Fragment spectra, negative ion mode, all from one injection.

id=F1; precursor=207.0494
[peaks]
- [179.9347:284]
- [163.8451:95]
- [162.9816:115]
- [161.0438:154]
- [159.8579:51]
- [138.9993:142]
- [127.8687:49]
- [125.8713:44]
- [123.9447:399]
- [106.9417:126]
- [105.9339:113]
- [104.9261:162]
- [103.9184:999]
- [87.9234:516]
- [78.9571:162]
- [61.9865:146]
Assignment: Reads as inorganic or metal-containing ion. RT = 3.2 min Energy setting: 30.

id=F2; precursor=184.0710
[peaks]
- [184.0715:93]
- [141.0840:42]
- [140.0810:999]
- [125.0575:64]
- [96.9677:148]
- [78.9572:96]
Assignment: Losses from the precursor: CO2 to 140.0810. Ion formula probably C7H10N3O3-. RT = 1.7 min Energy setting: 30.

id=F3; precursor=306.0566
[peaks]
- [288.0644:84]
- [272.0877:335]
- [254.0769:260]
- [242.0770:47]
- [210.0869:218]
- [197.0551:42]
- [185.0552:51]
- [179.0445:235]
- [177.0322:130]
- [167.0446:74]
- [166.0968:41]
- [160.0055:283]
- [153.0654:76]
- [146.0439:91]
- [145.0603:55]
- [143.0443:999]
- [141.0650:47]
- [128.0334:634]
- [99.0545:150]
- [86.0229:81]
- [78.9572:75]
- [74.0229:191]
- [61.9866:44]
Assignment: Ion formula probably C10H14N3O6S-. The selected precursor is its M+2 isotope peak. The spectrum may be mixed. RT = 1.9 min Energy setting: 30.

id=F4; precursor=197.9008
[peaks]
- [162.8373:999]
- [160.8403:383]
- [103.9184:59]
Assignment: Reads as inorganic or metal-containing ion. The spectrum may be mixed. RT = 4.3 min Energy setting: 30.

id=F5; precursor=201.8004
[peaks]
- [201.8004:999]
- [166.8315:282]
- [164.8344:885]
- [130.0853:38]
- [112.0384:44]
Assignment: Reads as inorganic or metal-containing ion. RT = 3.7 min Energy setting: 30.

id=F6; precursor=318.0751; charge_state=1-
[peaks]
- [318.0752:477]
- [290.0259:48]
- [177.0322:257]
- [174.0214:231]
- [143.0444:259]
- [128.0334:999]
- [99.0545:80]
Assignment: Not annotated. RT = 3.3 min Energy setting: 30.

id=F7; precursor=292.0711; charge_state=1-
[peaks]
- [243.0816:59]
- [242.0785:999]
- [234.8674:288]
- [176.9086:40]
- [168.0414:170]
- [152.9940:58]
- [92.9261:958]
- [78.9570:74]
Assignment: Ion formula probably C8H20ClNO6P-. Some main peaks are unassigned, so the spectrum may be mixed. RT = 0.9 min Energy setting: 30.

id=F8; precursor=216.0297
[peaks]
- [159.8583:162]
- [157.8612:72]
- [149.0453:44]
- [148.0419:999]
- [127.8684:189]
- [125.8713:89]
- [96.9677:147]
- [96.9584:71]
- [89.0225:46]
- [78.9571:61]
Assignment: Reads as inorganic or metal-containing ion. RT = 1.8 min Energy setting: 30.

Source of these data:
Organism or sample type: Homo sapiens
Preparation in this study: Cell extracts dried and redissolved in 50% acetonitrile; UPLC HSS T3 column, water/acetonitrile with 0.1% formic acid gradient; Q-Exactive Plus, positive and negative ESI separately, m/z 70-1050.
Sample metadata: time: 72 h pyruvate deprivation; strain: RKO; method: negative mode, HSS T3 reversed phase; genotype: wild type (negative control shRNA); treatment: nicotinamide 10 mM for 6 h, then pyruvate deprivation; material: colorectal cancer cells
Dataset: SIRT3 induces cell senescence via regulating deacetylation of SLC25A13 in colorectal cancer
